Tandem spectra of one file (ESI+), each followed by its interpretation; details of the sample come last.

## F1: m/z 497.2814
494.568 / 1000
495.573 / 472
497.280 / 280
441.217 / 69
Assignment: The ion is C28H43NaO4P+. Another ion of the same compound would help confirm this. Some main peaks are unassigned, so the spectrum may be mixed. RT = 497 s

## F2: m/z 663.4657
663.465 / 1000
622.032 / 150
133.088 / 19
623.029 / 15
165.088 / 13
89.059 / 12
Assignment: Tentative composition C33H68NaO11+. Another ion of the same compound would help confirm this. RT = 485 s

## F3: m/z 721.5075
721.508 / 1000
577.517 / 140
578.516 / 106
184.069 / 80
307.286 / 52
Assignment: Tentative composition C36H74NaO12+. Another ion of the same compound would help confirm this. RT = 505 s

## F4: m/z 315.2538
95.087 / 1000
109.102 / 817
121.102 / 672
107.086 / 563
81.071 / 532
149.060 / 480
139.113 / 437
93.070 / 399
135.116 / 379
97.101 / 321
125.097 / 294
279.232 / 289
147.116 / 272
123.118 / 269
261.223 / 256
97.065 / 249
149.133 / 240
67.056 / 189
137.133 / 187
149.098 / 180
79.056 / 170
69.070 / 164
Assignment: C18H35O4+; most likely C18H34O4 as [M+H]+. No structure assigned. (p = 0.86). RT = 383 s.
Assigned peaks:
- 69.070 C5H9+
- 81.071 C6H9+
- 93.070 C7H9+
- 95.087 C7H11+
- 97.065 C6H9O+
- 97.101 C7H13+
- 107.086 C8H11+
- 109.102 C8H13+
- 121.102 C9H13+
- 123.118 C9H15+
- 125.097 C8H13O+
- 137.133 C10H17+
- 139.113 C9H15O+
- 147.116 C11H15+
- 149.098 C10H13O+
- 149.133 C11H17+
- 279.232 C18H31O2+ (2 H2O lost)
Chance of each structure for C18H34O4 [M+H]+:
- 18-hydroxy-(9,10)-epoxy-octadecanoate, O=C(O)CCCCCCCC1OC1CCCCCCCCO 0.11
- not listed 0.89

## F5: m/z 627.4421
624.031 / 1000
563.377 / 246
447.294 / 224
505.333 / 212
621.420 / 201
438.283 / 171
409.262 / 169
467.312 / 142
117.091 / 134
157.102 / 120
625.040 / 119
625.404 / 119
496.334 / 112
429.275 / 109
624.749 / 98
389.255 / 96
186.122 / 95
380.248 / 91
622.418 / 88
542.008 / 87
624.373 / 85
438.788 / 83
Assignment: By mass alone: 157.102 C12H13+, 117.091 C6H13O2+. No formula scored well. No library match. RT = 669 s

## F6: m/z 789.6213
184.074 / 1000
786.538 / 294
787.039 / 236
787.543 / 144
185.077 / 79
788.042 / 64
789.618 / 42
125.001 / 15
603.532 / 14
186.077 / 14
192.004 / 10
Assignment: Lipid PC 36:1 (C44H86NO8P, [M+H]+); chains and positions are not fixed. The selected precursor is its M+1 isotope peak. (p = 0.90). RT = 607 s

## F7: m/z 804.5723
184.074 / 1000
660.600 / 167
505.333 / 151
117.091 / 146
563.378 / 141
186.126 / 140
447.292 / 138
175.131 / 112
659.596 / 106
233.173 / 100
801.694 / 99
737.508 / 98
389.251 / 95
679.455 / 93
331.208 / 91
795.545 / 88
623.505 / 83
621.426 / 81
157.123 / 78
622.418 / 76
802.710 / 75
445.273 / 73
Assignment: By mass alone: 157.123 C9H17O2+, 117.091 C6H13O2+. No formula scored well. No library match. RT = 618 s

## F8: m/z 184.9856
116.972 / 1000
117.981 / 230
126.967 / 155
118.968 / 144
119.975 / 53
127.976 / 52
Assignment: Reads as inorganic or metal-containing ion. (p = 0.80). RT = 724 s

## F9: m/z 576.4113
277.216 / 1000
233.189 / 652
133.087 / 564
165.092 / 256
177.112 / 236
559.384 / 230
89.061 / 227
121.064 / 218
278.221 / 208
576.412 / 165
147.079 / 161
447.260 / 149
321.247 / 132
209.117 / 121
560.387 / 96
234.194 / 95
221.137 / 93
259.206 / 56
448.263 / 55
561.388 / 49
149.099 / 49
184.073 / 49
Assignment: Tentatively Anapoe-X-114, CC(C)(C)CC(C)(C)c1ccc(OCCOCCOCCOCCOCCOCCOCCOCCO)cc1 (C30H54O9, [M+NH4]+). (p = 0.58). RT = 435 s.
Assigned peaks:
- 89.061 C4H9O2+
- 133.087 C6H13O3+
- 165.092 C10H13O2+
- 177.112 C8H17O4+
- 209.117 C12H17O3+
- 259.206 C18H27O+
- 277.216 C18H29O2+
- 447.260 C22H39O9+
- 576.412 C30H58NO9+ precursor
Chance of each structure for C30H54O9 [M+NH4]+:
- Anapoe-X-114, CC(C)(C)CC(C)(C)c1ccc(OCCOCCOCCOCCOCCOCCOCCOCCO)cc1 0.58
- not listed 0.42

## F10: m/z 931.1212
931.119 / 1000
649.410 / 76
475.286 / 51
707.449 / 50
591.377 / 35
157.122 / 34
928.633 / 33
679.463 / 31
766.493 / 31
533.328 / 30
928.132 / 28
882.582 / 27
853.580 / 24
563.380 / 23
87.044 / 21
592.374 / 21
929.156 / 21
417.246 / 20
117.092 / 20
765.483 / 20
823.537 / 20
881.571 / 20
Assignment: By mass alone: 117.092 C6H13O2+, 87.044 C4H7O2+. No formula scored well. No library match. RT = 676 s

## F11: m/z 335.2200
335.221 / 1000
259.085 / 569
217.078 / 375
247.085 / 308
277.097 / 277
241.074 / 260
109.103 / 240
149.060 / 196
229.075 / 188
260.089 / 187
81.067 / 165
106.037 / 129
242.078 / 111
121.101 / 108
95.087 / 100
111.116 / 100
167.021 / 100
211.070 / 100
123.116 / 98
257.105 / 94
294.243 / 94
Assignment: Tentative composition C18H32NaO4+. This spectrum alone may not be enough to confirm it. Some main peaks are unassigned, so the spectrum may be mixed. RT = 382 s

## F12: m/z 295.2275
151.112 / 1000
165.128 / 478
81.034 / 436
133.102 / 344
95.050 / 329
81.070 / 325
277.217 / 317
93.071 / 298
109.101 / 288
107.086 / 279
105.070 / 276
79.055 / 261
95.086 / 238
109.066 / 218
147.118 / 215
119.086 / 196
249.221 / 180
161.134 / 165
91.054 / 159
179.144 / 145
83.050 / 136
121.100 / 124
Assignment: Probably FA 18:3;O, C18H30O3, as [M+H]+. (p = 0.70). RT = 438 s.
Assigned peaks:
- 79.055 C6H7+
- 81.034 C5H5O+
- 81.070 C6H9+
- 83.050 C5H7O+
- 91.054 C7H7+
- 93.071 C7H9+
- 95.050 C6H7O+
- 95.086 C7H11+
- 105.070 C8H9+
- 107.086 C8H11+
- 109.066 C7H9O+
- 109.101 C8H13+
- 119.086 C9H11+
- 133.102 C10H13+
- 151.112 C10H15O+
- 161.134 C12H17+
- 165.128 C11H17O+
- 179.144 C12H19O+
- 249.221 C17H29O+ (CH2O2 lost)
- 277.217 C18H29O2+ (H2O lost)

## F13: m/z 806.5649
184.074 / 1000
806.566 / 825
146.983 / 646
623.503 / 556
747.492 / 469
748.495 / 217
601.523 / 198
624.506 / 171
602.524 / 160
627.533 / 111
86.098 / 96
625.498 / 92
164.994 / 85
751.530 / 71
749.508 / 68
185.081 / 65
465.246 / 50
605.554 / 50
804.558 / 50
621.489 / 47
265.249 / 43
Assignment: Tentative composition C44H82NNaO8P+. Likely class: Glycerophospholipids. (p = 0.74). RT = 529 s.
Assigned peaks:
- 146.983 C2H5NaO4P+
- 185.081 C9H13O4+
- 601.523 C39H69O4+
- 605.554 C39H73O4+
- 627.533 C39H72NaO4+

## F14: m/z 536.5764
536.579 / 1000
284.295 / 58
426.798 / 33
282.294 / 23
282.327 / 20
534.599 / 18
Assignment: The ion is C36H74NO+. A better scan would help confirm this. RT = 700 s

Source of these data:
Source given for the study: food metagenome
Acquired on: maXis
Preparation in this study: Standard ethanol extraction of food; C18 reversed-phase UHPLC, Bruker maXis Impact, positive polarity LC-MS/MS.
Study design: Untargeted LC-MS/MS metabolomics of a plate of diverse complex food samples from the Global FoodOmics project. Each run is a different food item extracted with ethanol; no treatment comparison is designed.
Food item: Wheat bread
Material: food
Extract: ethanol
Method: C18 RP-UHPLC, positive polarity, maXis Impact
Data set: GFOP - Food - Plate9 complex
Keywords: Global FoodOmics, GFOP, food, complex, metabolome, microbiome
